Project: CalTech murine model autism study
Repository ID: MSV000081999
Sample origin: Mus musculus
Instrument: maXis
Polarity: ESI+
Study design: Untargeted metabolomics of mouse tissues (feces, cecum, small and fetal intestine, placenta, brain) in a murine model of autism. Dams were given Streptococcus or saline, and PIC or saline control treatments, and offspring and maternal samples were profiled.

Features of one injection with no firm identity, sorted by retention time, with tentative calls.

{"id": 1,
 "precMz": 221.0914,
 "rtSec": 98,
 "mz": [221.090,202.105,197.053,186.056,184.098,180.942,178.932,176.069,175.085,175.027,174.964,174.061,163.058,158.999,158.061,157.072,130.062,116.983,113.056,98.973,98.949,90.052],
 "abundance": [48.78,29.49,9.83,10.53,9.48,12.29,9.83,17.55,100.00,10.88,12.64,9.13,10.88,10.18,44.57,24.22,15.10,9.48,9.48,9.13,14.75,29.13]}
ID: Tentative composition C11H13N2O3+.

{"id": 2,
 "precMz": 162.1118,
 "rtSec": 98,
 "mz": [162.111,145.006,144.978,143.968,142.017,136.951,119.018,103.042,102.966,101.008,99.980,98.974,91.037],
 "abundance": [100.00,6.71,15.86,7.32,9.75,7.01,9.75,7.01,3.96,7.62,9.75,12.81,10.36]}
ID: Reads as inorganic or metal-containing ion. A better scan would help confirm this. Estimated probability 0.77.

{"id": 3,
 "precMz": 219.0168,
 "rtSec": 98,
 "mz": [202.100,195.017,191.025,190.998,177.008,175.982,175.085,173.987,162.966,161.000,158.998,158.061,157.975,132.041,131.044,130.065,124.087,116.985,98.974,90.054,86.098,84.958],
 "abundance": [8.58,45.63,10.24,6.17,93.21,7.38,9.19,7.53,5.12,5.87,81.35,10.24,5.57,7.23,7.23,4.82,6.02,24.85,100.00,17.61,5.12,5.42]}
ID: Reads as metal adduct ion. Estimated probability 0.79.
